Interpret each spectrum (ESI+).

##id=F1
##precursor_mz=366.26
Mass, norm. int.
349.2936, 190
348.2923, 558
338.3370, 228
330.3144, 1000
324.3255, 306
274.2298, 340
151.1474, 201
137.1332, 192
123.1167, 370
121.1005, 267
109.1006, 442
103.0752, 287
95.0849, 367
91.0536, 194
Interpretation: Low-mass fragments fit 123.1167 C9H15+, 121.1005 C9H13+, 109.1006 C8H13+, 103.0752 C5H11O2+, 95.0849 C7H11+. Formula: undetermined. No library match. Observed at 16.6 min.

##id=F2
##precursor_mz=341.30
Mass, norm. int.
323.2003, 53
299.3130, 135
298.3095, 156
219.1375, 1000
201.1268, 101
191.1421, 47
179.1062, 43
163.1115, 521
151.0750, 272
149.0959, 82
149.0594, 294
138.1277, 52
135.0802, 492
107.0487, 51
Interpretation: Low-mass fragments fit 138.1277 C9H16N+, 135.0802 C9H11O+, 107.0487 C7H7O+. Formula: undetermined. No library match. Observed at 16.6 min.

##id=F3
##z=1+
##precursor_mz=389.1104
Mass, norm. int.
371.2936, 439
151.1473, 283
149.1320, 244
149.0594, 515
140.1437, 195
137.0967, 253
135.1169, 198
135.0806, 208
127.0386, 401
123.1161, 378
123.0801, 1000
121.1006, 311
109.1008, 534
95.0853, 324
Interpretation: Low-mass fragments fit 127.0386 C6H7O3+, 123.1161 C9H15+, 123.0801 C8H11O+, 109.1008 C8H13+, 95.0853 C7H11+. Formula: undetermined. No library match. Observed at 16.7 min.

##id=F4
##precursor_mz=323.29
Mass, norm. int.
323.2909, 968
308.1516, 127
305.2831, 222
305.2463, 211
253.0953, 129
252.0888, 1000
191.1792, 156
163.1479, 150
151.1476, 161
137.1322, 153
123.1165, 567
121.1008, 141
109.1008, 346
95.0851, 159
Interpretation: Low-mass fragments fit 123.1165 C9H15+, 121.1008 C9H13+, 109.1008 C8H13+, 95.0851 C7H11+. Formula: undetermined. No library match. Observed at 16.7 min.

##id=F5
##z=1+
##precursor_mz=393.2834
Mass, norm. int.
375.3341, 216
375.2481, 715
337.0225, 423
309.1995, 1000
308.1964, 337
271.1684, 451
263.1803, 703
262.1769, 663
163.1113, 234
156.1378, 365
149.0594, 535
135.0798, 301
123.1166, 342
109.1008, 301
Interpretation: Low-mass fragments fit 163.1113 C11H15O+, 156.1378 C9H18NO+, 123.1166 C9H15+, 109.1008 C8H13+. Formula: undetermined. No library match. Observed at 16.9 min.

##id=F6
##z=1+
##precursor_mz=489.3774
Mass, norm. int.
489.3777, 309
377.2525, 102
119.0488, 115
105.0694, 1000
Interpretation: Low-mass fragments fit 105.0694 C8H9+. Formula: undetermined. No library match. Observed at 17.0 min.

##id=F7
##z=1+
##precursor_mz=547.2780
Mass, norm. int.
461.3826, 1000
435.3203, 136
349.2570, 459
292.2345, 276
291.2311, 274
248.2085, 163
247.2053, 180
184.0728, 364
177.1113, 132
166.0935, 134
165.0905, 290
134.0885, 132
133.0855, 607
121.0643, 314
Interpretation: Low-mass fragments fit 133.0855 C6H13O3+, 121.0643 C8H9O+. Formula: undetermined. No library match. Observed at 17.1 min.

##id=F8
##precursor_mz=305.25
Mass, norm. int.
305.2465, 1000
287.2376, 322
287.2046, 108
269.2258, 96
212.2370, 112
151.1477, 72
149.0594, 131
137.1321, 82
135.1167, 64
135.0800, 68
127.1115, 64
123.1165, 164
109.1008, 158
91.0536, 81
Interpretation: Low-mass fragments fit 91.0536 C7H7+. Formula: undetermined. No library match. Observed at 17.2 min.

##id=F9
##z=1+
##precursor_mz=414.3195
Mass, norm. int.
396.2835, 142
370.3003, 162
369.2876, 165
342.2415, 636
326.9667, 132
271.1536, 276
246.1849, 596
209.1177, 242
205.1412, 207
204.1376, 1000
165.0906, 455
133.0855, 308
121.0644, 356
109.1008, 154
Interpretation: Low-mass fragments fit 133.0855 C6H13O3+, 121.0644 C8H9O+, 109.1008 C8H13+. Formula: undetermined. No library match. Observed at 17.5 min.

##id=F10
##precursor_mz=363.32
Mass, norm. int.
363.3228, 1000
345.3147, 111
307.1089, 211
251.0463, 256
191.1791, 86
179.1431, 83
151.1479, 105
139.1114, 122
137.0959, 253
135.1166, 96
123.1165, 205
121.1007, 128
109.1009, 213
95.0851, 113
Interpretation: Low-mass fragments fit 139.1114 C9H15O+, 137.0959 C9H13O+, 123.1165 C9H15+, 121.1007 C9H13+, 109.1009 C8H13+. Formula: undetermined. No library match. Observed at 17.6 min.

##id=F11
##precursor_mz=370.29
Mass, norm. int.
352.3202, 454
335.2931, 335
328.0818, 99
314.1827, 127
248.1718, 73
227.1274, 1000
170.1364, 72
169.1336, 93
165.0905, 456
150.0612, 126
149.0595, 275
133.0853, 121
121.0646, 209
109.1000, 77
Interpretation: Low-mass fragments fit 169.1336 C9H17N2O+, 133.0853 C6H13O3+, 121.0646 C8H9O+. Formula: undetermined. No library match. Observed at 17.6 min.

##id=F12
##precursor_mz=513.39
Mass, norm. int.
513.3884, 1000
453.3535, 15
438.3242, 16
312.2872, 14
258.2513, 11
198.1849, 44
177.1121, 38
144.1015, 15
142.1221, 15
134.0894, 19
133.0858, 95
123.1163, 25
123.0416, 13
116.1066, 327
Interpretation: Low-mass fragments fit 133.0858 C6H13O3+, 123.1163 C9H15+, 116.1066 C6H14NO+. Formula: undetermined. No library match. Observed at 17.7 min.

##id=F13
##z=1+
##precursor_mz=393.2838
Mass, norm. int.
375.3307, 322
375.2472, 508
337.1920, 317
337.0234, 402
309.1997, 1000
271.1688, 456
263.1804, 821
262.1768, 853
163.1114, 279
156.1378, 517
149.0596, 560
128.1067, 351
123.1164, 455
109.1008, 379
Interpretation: Low-mass fragments fit 163.1114 C11H15O+, 156.1378 C9H18NO+, 128.1067 C7H14NO+, 123.1164 C9H15+, 109.1008 C8H13+. Formula: undetermined. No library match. Observed at 17.9 min.

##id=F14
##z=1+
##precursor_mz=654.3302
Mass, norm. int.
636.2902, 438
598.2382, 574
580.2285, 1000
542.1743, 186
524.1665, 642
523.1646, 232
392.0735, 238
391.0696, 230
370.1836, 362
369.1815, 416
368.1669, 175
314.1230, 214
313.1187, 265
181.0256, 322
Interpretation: Formula: undetermined. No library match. Observed at 18.4 min.

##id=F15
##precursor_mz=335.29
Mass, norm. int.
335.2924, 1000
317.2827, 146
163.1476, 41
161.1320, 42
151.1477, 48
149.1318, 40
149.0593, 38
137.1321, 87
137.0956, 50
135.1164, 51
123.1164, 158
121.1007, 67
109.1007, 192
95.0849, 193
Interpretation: Low-mass fragments fit 135.1164 C10H15+, 123.1164 C9H15+, 121.1007 C9H13+, 109.1007 C8H13+, 95.0849 C7H11+. Formula: undetermined. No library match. Observed at 18.5 min.

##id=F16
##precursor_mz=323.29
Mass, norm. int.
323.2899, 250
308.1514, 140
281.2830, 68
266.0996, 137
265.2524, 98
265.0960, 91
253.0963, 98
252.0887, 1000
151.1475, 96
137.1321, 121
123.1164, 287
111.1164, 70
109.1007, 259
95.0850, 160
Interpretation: Low-mass fragments fit 123.1164 C9H15+, 111.1164 C8H15+, 109.1007 C8H13+, 95.0850 C7H11+. Formula: undetermined. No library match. Observed at 18.9 min.

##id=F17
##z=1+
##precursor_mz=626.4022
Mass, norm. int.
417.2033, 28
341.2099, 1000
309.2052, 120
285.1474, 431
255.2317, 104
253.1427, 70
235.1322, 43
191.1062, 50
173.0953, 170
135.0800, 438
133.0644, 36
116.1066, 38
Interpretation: Low-mass fragments fit 135.0800 C9H11O+. Formula: undetermined. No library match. Observed at 18.9 min.

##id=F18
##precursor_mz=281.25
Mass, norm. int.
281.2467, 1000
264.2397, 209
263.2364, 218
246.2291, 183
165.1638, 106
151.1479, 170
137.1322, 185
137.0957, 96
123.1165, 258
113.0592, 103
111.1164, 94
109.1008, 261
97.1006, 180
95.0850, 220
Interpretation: Formula: undetermined. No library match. Observed at 19.1 min.

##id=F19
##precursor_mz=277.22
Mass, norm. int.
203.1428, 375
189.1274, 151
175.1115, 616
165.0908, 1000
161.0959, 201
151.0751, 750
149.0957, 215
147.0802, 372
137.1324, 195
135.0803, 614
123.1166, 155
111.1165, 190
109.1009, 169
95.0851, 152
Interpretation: Formula: undetermined. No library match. Observed at 20.4 min.

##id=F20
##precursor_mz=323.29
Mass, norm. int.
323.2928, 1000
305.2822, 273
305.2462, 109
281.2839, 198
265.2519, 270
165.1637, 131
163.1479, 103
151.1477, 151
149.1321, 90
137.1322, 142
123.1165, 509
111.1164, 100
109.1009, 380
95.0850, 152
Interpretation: Low-mass fragments fit 123.1165 C9H15+, 111.1164 C8H15+, 109.1009 C8H13+, 95.0850 C7H11+. Formula: undetermined. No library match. Observed at 20.4 min.

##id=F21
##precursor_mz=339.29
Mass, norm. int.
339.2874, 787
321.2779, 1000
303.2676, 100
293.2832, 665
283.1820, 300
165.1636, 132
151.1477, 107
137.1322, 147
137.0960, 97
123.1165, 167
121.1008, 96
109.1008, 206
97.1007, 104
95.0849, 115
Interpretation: Low-mass fragments fit 165.1636 C12H21+, 137.1322 C10H17+, 123.1165 C9H15+, 109.1008 C8H13+, 95.0849 C7H11+. Formula: undetermined. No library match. Observed at 20.5 min.

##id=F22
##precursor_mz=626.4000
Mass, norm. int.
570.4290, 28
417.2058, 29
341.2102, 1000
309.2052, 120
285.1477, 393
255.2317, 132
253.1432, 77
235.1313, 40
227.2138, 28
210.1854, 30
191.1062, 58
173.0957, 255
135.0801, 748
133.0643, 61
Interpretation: Low-mass fragments fit 135.0801 C9H11O+. Formula: undetermined. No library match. Observed at 20.6 min.

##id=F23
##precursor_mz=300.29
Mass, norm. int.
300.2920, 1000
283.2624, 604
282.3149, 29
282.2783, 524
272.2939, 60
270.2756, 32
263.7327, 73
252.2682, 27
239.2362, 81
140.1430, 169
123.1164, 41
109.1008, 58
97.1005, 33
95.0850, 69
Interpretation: Low-mass fragments fit 140.1430 C9H18N+, 97.1005 C7H13+, 95.0850 C7H11+. Formula: undetermined. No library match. Observed at 20.6 min.

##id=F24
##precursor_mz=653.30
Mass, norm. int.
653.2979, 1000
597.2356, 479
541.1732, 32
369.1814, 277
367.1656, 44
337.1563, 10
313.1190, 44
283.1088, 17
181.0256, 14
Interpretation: Formula: undetermined. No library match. Observed at 20.8 min.

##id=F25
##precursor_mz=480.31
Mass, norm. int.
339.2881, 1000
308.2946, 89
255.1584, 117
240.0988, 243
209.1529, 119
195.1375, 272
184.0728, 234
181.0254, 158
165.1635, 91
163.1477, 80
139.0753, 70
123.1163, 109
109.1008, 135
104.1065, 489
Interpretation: Low-mass fragments fit 165.1635 C12H21+, 163.1477 C12H19+, 123.1163 C9H15+, 109.1008 C8H13+, 104.1065 C5H14NO+. Formula: undetermined. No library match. Observed at 20.8 min.

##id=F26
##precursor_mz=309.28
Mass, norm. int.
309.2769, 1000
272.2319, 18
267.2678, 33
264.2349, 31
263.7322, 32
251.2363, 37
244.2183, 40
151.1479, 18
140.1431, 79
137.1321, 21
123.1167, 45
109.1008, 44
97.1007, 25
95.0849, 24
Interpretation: Low-mass fragments fit 137.1321 C10H17+, 123.1167 C9H15+, 109.1008 C8H13+, 97.1007 C7H13+, 95.0849 C7H11+. Formula: undetermined. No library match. Observed at 20.9 min.

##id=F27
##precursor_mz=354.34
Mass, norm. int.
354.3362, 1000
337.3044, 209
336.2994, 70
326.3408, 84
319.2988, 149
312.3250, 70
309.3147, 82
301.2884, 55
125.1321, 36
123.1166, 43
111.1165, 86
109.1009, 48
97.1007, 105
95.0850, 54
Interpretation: Low-mass fragments fit 123.1166 C9H15+, 111.1165 C8H15+, 109.1009 C8H13+, 97.1007 C7H13+, 95.0850 C7H11+. Formula: undetermined. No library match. Observed at 21.0 min.

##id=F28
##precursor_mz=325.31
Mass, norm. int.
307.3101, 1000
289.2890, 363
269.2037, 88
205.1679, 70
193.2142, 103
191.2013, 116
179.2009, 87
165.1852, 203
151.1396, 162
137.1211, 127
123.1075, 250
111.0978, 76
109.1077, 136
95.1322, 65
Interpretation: Formula: undetermined. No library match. Observed at 21.2 min.

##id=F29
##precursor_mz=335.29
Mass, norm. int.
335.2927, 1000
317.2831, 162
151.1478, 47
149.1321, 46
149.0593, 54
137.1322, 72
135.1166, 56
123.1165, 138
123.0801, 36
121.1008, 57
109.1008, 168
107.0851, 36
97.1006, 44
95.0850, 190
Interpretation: Low-mass fragments fit 135.1166 C10H15+, 123.1165 C9H15+, 121.1008 C9H13+, 109.1008 C8H13+, 95.0850 C7H11+. Formula: undetermined. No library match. Observed at 21.3 min.

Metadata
Species: Homo sapiens
Acquired on: LTQ Orbitrap Velos
Study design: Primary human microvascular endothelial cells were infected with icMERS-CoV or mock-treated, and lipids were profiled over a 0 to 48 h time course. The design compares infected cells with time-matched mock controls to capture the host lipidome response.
Sample: material: primary human microvascular endothelial cells; treatment: mock infection; method: lipidomics, positive mode, HSS T3 column, LTQ Orbitrap Velos; extract: MPLEx chloroform phase (lipids); time: 48 h
Title: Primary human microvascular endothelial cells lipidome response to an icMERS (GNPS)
